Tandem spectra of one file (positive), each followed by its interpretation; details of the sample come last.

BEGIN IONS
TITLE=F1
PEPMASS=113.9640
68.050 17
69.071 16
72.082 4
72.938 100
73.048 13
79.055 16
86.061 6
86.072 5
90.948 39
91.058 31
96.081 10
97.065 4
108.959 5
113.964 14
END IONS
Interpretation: Likely iron adduct ion: FeC2H4NO+. Observed at 118 s.

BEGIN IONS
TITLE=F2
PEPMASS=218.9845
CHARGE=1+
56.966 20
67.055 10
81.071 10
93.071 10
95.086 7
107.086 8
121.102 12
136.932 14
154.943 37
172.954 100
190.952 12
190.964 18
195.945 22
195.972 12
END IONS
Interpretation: Reads as inorganic or metal-containing ion. This scan alone may not settle the call. Observed at 118 s.

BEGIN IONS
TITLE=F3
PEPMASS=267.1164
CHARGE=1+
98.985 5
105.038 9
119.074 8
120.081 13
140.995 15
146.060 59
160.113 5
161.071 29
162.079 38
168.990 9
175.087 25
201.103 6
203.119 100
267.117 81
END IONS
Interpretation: Best ion formula, uncertain: C13H19N2O2S+. This scan alone may not settle the call. Observed at 131 s.
Fragment ions: m/z 105.038 C4H9OS+ | m/z 120.081 C8H10N+ | m/z 146.060 C9H8NO+ | m/z 160.113 C11H14N+ | m/z 161.071 C9H9N2O+ | m/z 162.079 C9H10N2O+• | m/z 175.087 C10H11N2O+ loss of C3H8OS | m/z 201.103 C12H13N2O+ loss of CH6OS | m/z 203.119 C12H15N2O+ loss of CH4OS | m/z 267.117 C13H19N2O2S+ precursor

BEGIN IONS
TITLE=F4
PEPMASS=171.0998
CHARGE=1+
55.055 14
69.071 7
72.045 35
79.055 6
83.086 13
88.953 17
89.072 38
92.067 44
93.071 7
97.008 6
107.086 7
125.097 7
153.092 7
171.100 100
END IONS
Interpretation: Formula: undetermined. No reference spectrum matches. Observed at 128 s.

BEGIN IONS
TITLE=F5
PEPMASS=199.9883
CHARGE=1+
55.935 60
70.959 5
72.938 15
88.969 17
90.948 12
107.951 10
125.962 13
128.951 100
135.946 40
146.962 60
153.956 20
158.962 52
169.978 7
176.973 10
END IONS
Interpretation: Reads as inorganic or metal-containing ion. Observed at 132 s.

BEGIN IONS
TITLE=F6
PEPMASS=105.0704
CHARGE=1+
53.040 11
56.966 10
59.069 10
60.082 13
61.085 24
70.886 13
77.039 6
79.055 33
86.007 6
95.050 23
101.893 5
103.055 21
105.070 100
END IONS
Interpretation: Composition C8H9+; not identified further. Observed at 121 s.

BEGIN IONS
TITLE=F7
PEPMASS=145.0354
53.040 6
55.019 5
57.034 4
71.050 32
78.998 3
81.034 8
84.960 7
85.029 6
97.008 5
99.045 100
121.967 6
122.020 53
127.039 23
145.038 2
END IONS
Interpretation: Formula: undetermined. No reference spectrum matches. Observed at 115 s.

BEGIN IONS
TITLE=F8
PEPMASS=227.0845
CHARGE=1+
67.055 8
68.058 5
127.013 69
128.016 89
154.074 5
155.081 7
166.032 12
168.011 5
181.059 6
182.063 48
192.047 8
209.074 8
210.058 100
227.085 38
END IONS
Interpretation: Likely iron adduct ion: FeC9H19N2O+. Observed at 134 s.

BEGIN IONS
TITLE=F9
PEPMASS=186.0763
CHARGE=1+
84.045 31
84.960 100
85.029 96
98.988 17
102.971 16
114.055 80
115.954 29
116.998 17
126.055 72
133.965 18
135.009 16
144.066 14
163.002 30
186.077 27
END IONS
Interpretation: Composition C8H12NO4+; not identified further. This scan alone may not settle the call. Observed at 116 s.

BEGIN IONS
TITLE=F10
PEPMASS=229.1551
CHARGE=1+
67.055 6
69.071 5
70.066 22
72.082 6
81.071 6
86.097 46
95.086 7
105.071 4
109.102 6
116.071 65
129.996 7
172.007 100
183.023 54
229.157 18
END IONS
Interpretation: Likely formula C11H20N2O3 ([M+H]+, ion C11H21N2O3+). Some main peaks are unassigned, so the spectrum may be mixed. Observed at 125 s.

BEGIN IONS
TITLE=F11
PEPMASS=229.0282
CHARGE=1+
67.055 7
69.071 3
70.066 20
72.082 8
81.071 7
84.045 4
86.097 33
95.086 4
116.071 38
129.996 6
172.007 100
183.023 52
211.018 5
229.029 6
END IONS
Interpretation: Best ion formula, uncertain: C8H9N2O4S+. The call may need more than this one scan. Observed at 126 s.
Candidates for C8H8N2O4S [M+H]+, with the chance of each: CC(=O)c1nc(C(=O)NCC(=O)O)cs1 (in silico): 0.11 | something else: 0.89
Fragment ions: m/z 67.055 C5H7+ | m/z 81.071 C6H9+ | m/z 84.045 C4H6NO+ | m/z 129.996 C4H4NO2S+ loss of C4H5NO2 | m/z 172.007 C6H6NO3S+ loss of C2H3NO | m/z 183.023 C7H7N2O2S+ loss of CH2O2 | m/z 211.018 C8H7N2O3S+ loss of H2O | m/z 229.029 C8H9N2O4S+ precursor

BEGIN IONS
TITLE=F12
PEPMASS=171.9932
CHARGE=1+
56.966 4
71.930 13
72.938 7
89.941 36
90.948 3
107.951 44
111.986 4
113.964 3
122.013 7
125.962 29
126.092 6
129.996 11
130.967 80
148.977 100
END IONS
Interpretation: Reads as inorganic or metal-containing ion. Observed at 123 s.

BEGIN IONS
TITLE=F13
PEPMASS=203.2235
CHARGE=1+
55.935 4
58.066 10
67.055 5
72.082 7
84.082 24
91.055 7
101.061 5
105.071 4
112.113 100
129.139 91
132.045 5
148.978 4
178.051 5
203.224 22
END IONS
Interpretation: Composition C10H27N4+; not identified further. Observed at 124 s.
Fragment ions: m/z 58.066 C3H8N+ | m/z 67.055 C5H7+ | m/z 72.082 C4H10N+ | m/z 84.082 C5H10N+ | m/z 91.055 C7H7+ | m/z 105.071 C8H9+ loss of C2H18N4 | m/z 129.139 C7H17N2+ loss of C3H10N2 | m/z 203.224 C10H27N4+ precursor

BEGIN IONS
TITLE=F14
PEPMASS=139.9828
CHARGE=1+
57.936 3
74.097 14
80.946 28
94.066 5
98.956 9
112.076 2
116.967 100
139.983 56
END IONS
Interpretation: Reads as inorganic or metal-containing ion. Observed at 130 s.

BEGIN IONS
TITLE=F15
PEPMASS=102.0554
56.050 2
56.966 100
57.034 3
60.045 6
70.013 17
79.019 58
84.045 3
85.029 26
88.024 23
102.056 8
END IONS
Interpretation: Best ion formula, uncertain: C4H8NO2+. Some main peaks are unassigned, so the spectrum may be mixed. Observed at 118 s.

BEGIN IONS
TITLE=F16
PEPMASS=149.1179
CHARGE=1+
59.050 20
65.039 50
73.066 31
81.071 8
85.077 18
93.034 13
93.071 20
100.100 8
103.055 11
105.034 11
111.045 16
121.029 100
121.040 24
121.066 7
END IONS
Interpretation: Best ion formula, uncertain: C7H17O3+. This scan alone may not settle the call. Observed at 128 s.

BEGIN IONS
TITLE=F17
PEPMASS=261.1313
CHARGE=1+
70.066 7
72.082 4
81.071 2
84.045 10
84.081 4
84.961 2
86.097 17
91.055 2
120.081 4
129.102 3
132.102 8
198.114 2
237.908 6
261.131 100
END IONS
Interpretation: Reads as inorganic or metal-containing ion. This scan alone may not settle the call. Observed at 125 s.

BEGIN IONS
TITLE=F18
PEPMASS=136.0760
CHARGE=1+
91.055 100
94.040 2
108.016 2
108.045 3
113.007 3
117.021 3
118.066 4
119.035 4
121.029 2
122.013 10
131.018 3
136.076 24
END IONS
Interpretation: Composition C8H10NO+; not identified further. This scan alone may not settle the call. Observed at 119 s.
Fragment ions: m/z 91.055 C7H7+ loss of CH3NO | m/z 118.066 C8H8N+ loss of H2O | m/z 136.076 C8H10NO+ precursor

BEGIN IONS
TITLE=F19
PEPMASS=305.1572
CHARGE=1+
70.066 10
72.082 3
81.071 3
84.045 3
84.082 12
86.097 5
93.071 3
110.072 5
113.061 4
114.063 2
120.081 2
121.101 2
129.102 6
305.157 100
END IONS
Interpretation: Fragments with one fitting formula: 121.101 C9H13+, 120.081 C8H10N+, 113.061 C6H9O2+, 110.072 C5H8N3+, 93.071 C7H9+, 86.097 C5H12N+, 84.082 C5H10N+, 84.045 C4H6NO+, 81.071 C6H9+, 72.082 C4H10N+, 70.066 C4H8N+. Ranked ion formulas (unconfirmed): C10H21N6O5+, score 0.08. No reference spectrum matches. Observed at 122 s.

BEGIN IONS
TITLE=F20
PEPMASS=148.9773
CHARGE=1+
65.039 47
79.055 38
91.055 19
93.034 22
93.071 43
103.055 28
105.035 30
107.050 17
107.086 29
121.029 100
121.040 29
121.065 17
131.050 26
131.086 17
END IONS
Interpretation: Formula: undetermined. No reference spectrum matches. Observed at 120 s.

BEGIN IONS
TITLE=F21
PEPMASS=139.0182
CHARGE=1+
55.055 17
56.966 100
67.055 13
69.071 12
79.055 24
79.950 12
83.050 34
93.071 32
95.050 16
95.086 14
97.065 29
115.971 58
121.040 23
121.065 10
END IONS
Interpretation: Likely calcium adduct ion: CaC4H7N2O+. This scan alone may not settle the call. Observed at 131 s.

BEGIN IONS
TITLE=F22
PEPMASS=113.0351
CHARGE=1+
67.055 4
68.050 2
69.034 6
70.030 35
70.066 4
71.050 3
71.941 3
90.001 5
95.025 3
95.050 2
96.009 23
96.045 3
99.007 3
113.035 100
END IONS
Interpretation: Likely Uracil, O=c1cc[nH]c(=O)[nH]1 or a close isomer (C4H4N2O2, [M+H]+). Observed at 126 s.
Candidates for C4H4N2O2 [M+H]+, with the chance of each: Uracil, O=c1cc[nH]c(=O)[nH]1: 0.42 | something else: 0.58
Fragment ions: m/z 70.030 C3H4NO+ loss of HNCO | m/z 95.025 C4H3N2O+ loss of H2O | m/z 96.009 C4H2NO2+ loss of NH3 | m/z 113.035 C4H5N2O2+ precursor

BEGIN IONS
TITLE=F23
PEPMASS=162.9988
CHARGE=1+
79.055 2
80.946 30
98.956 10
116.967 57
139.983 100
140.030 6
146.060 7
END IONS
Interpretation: Reads as inorganic or metal-containing ion. Observed at 129 s.

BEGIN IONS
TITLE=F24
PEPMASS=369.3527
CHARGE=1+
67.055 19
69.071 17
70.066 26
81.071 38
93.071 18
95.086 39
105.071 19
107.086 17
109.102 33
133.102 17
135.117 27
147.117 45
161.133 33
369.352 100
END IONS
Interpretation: Fragments with one fitting formula: 161.133 C12H17+, 147.117 C11H15+, 135.117 C10H15+, 133.102 C10H13+, 109.102 C8H13+, 107.086 C8H11+, 105.071 C8H9+, 95.086 C7H11+, 93.071 C7H9+, 81.071 C6H9+, 70.066 C4H8N+, 69.071 C5H9+, 67.055 C5H7+. Formula: undetermined. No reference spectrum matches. Observed at 129 s.

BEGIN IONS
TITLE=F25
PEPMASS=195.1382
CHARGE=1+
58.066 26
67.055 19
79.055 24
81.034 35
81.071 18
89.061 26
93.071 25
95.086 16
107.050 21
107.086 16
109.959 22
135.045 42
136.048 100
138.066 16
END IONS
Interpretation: Fragments with one fitting formula: 138.066 C6H8N3O+, 107.086 C8H11+, 107.050 C7H7O+, 95.086 C7H11+, 93.071 C7H9+, 89.061 C4H9O2+, 81.071 C6H9+, 81.034 C5H5O+, 79.055 C6H7+, 67.055 C5H7+, 58.066 C3H8N+. Formula: undetermined. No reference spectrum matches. Observed at 118 s.

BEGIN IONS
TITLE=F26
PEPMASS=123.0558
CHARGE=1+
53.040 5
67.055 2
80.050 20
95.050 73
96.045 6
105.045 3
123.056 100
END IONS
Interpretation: Composition C6H7N2O+; not identified further. Observed at 128 s.

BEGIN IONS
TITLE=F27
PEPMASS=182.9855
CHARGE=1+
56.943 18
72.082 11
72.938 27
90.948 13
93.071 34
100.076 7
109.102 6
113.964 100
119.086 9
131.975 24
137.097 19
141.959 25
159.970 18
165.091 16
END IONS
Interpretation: Likely iron adduct ion: FeC5H7N2O2+. Observed at 119 s.

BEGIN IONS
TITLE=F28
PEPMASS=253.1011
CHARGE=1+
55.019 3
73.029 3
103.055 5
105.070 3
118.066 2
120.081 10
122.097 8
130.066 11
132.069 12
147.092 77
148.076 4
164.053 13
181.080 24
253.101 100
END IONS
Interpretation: Likely formula C12H16N2O2S ([M+H]+, ion C12H17N2O2S+). Observed at 133 s.
Candidates for C12H16N2O2S [M+H]+, with the chance of each: Cc1cccc(C)c1N=C(N)SCCC(=O)O (in silico): 0.17 | something else: 0.83
Fragment ions: m/z 73.029 C3H5O2+ | m/z 103.055 C8H7+ | m/z 105.070 C8H9+ | m/z 120.081 C8H10N+ | m/z 122.097 C8H12N+ | m/z 130.066 C9H8N+ | m/z 132.069 C8H8N2+• | m/z 147.092 C9H11N2+ | m/z 148.076 C9H10NO+ | m/z 164.053 C9H10NS+ loss of C3H7NO2 | m/z 181.080 C9H13N2S+ loss of C3H4O2 | m/z 253.101 C12H17N2O2S+ precursor

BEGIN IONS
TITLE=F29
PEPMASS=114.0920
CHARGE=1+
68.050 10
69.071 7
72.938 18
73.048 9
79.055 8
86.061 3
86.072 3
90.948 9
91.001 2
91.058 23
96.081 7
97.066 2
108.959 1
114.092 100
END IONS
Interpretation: Likely formula C6H11NO ([M+H]+, ion C6H12NO+). Observed at 130 s.

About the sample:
Source: Mus musculus
Acquired on: Q Exactive Plus
Treatment: influenza A virus infection
Method: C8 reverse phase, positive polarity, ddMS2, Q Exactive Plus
Latitude and longitude as deposited: 35.19 N, 97.44 W
Material: lung tissue
Extract: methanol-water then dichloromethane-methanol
Health: influenza
Dataset: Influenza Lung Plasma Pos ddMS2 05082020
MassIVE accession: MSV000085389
